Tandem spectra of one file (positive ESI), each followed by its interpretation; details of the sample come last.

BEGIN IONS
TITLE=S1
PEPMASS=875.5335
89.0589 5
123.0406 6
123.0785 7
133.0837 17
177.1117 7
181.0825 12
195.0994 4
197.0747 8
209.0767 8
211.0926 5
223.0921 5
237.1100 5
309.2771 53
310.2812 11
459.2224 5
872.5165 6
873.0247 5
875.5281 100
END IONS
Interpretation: Fragments with one fitting formula: 89.0589 C4H9O2+. Formula: undetermined. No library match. RT 8.0 min.

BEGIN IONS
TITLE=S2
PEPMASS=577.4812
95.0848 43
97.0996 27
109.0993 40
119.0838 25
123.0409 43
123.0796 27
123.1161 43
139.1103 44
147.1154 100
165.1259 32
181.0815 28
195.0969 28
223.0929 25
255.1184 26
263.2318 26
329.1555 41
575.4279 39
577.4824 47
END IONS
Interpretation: Fragments with one fitting formula: 123.1161 C9H15+, 97.0996 C7H13+. Formula: undetermined. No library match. RT 9.1 min.

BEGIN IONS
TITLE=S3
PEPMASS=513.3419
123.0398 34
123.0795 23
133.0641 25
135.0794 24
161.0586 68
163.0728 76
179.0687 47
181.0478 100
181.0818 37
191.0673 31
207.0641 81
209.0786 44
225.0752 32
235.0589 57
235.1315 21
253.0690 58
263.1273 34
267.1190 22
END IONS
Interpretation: Ion C28H49O8+, likely [M+H]+ of C28H48O8; structure open. A better scan would help confirm this. RT 9.1 min.
Assigned peaks: 133.0641 = C9H9O+; 135.0794 = C9H11O+; 161.0586 = C10H9O2+; 163.0728 = C10H11O2+; 179.0687 = C10H11O3+; 181.0478 = C9H9O4+; 191.0673 = C11H11O3+; 207.0641 = C11H11O4+; 225.0752 = C11H13O5+; 235.0589 = C12H11O5+; 235.1315 = C14H19O3+; 253.0690 = C12H13O6+; 263.1273 = C15H19O4+; 267.1190 = C14H19O5+

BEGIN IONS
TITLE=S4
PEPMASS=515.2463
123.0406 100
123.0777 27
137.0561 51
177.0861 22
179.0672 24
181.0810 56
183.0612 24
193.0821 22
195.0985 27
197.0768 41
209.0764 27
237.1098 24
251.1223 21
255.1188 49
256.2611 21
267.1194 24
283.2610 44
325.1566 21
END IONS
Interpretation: Best ion formula, uncertain: C23H40NaO11+. A better scan would help confirm this. RT 9.6 min.
Assigned peaks: 177.0861 = C9H14NaO2+; 183.0612 = C7H12NaO4+; 251.1223 = C12H20NaO4+; 283.2610 = C18H35O2+; 325.1566 = C15H26NaO6+

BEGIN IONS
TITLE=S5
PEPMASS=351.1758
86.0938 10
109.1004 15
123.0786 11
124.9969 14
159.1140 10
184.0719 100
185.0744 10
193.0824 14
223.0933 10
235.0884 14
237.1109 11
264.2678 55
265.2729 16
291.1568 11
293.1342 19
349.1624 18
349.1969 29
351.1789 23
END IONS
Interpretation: Fragments with one fitting formula: 86.0938 C5H12N+. Formula: undetermined. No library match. RT 9.8 min.

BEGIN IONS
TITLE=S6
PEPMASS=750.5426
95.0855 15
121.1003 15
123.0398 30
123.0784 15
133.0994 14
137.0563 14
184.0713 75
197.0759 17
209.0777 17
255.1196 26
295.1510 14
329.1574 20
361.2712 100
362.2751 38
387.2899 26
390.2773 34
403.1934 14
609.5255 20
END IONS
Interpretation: Best ion formula, uncertain: C43H77NO7P+. Class: Glycerophospholipids. RT 10.1 min.
Assigned peaks: 95.0855 = C7H11+; 121.1003 = C9H13+; 133.0994 = C10H13+; 184.0713 = C5H15NO4P+; 361.2712 = C23H37O3+

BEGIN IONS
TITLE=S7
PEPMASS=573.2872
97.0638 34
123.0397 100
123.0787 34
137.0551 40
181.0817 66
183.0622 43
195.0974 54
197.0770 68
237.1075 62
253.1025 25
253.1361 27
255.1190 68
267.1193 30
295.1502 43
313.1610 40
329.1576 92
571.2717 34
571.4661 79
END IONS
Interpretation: Formula: undetermined. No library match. RT 9.8 min.

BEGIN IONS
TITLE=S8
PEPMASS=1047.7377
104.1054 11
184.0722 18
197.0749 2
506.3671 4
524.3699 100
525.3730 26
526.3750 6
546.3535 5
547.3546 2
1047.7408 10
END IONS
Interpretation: Ion formula C52H109N2O14P2+; adduct and structure open. Much of the strong signal is not assigned to this ion. RT 7.7 min.

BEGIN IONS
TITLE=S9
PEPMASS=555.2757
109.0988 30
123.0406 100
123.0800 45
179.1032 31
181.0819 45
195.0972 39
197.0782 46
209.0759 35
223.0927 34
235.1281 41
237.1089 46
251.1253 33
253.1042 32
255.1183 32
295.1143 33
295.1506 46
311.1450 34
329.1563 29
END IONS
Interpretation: Candidate ion formulas, none certain: C26H44NaO11+ (100% of fragment height). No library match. RT 9.8 min.

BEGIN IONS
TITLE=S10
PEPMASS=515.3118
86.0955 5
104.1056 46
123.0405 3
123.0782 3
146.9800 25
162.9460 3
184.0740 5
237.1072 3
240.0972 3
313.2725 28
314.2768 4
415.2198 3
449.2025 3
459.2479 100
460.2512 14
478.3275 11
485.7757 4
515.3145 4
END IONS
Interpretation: Neutral losses: C4H8 to 459.2479. Fragments with one fitting formula: 104.1056 C5H14NO+, 86.0955 C5H12N+. Commonly read as 104.1056 (choline), though other structures fit. Formula: undetermined. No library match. RT 7.0 min.

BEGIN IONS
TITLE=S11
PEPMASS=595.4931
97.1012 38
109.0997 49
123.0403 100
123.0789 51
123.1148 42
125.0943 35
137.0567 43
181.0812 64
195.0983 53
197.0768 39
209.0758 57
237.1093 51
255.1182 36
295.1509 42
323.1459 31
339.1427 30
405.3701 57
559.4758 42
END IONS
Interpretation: Fragments with one fitting formula: 97.1012 C7H13+. Formula: undetermined. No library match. RT 9.7 min.

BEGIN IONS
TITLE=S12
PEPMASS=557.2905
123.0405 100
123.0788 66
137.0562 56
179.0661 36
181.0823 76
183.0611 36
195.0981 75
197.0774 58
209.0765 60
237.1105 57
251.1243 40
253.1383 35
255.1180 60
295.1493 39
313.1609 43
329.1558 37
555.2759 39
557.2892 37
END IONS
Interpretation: Candidate ion formulas, none certain: C26H46NaO11+ (100% of fragment height). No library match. RT 10.2 min.

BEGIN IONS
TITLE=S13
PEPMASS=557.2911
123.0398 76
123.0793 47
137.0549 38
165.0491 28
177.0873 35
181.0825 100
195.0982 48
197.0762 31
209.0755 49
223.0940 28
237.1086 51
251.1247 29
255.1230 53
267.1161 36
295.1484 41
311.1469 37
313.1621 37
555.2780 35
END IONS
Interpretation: Candidate ion formulas, none certain: C26H46NaO11+ (100% of fragment height). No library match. RT 9.4 min.

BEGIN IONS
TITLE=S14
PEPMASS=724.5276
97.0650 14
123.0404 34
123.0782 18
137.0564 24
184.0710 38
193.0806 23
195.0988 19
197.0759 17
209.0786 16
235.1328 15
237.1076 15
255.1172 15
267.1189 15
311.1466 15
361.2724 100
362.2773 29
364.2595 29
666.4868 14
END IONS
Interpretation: Best ion formula, uncertain: C41H75NO7P+. Class: Glycerophospholipids. RT 9.9 min.
Assigned peaks: 97.0650 = C6H9O+; 184.0710 = C5H15NO4P+; 361.2724 = C23H37O3+

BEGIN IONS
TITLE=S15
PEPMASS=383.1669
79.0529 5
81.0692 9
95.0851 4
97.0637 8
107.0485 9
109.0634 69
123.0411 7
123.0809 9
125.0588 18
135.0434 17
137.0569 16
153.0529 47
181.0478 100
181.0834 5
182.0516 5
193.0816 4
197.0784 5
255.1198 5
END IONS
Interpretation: Candidate ion formulas, none certain: C17H28NaO8+ (100% of fragment height). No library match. RT 8.3 min.

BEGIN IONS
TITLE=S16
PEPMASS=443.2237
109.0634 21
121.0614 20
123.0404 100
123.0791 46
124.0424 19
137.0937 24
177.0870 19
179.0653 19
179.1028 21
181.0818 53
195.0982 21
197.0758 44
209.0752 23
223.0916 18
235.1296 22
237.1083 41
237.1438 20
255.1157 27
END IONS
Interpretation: Best ion formula, uncertain: C20H36NaO9+. A better scan would help confirm this. RT 9.6 min.
Assigned peaks: 109.0634 = C7H9O+; 121.0614 = C6H10NaO+; 177.0870 = C9H14NaO2+; 179.0653 = C8H12NaO3+; 179.1028 = C9H16NaO2+

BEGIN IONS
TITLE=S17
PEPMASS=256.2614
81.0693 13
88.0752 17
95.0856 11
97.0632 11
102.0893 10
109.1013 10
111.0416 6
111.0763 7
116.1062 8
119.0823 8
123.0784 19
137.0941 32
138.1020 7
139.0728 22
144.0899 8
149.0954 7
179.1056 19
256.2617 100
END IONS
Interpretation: Ion C16H34NO+, likely [M+H]+ of C16H33NO; structure open. RT 8.3 min.

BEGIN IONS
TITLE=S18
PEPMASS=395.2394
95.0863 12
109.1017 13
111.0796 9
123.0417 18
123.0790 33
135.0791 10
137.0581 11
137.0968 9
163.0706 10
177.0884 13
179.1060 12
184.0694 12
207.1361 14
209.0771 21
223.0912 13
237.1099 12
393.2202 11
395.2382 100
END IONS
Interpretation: Fragments with one fitting formula: 109.1017 C8H13+, 95.0863 C7H11+. Formula: undetermined. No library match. RT 8.2 min.

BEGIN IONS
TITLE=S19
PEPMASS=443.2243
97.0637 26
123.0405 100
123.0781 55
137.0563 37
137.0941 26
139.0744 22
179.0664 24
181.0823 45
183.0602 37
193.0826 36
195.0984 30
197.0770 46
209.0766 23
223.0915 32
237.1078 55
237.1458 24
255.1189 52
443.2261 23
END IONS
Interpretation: Best ion formula, uncertain: C20H36NaO9+. A better scan would help confirm this. RT 10.2 min.
Assigned peaks: 97.0637 = C6H9O+; 139.0744 = C8H11O2+; 179.0664 = C8H12NaO3+; 183.0602 = C7H12NaO4+; 443.2261 = precursor

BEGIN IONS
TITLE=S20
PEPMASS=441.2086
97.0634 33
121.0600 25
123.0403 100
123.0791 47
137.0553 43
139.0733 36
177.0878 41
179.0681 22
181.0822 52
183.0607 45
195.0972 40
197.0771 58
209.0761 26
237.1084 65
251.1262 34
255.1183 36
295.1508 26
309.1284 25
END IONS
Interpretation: Ion C20H34NaO9+, likely [M+Na]+ of C20H34O9; structure open. A better scan would help confirm this. RT 10.0 min.
Assigned peaks: 97.0634 = C6H9O+; 121.0600 = C6H10NaO+; 183.0607 = C7H12NaO4+; 251.1262 = C14H19O4+; 309.1284 = C14H22NaO6+

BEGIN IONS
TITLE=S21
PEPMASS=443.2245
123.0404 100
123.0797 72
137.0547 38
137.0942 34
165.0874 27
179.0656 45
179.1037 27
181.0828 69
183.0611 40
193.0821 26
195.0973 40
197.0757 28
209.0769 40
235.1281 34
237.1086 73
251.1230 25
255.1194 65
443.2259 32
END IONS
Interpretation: Best ion formula, uncertain: C20H36NaO9+. A better scan would help confirm this. RT 9.2 min.
Assigned peaks: 137.0942 = C9H13O+; 165.0874 = C8H14NaO2+; 179.0656 = C8H12NaO3+; 183.0611 = C7H12NaO4+; 251.1230 = C12H20NaO4+; 443.2259 = precursor

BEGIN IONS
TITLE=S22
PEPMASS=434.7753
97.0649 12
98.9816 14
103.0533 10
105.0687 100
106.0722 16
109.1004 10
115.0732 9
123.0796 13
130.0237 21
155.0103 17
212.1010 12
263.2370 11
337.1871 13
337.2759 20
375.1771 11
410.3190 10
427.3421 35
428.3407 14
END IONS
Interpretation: Formula: undetermined. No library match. RT 7.2 min.

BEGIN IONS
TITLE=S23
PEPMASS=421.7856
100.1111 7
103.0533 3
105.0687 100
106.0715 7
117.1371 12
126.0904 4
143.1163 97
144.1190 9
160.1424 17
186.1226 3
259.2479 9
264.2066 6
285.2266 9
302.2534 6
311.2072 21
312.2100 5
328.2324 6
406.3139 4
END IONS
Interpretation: Fragments with one fitting formula: 160.1424 C7H18N3O+, 117.1371 C6H17N2+, 100.1111 C6H14N+. Formula: undetermined. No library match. RT 7.0 min.

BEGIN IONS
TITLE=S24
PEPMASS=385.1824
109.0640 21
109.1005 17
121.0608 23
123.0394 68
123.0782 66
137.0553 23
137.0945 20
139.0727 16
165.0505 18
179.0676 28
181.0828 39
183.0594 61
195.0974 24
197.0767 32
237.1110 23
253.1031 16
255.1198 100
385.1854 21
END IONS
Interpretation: Fragments with one fitting formula: 109.1005 C8H13+. Formula: undetermined. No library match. RT 9.7 min.

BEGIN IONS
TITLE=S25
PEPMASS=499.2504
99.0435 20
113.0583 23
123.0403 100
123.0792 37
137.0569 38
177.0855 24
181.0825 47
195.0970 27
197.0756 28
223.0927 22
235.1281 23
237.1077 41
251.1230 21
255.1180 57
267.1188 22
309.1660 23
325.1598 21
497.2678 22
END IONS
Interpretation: Candidate ion formulas, none certain: C23H40NaO10+ (96% of fragment height). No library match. RT 10.0 min.

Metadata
Source given for the study: Homo sapiens
MS platform: maXis
Method: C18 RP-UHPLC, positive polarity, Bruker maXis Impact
Extract: ethanol
Study: CIAO C18-LC-MS/MS Positive Polarity
Repository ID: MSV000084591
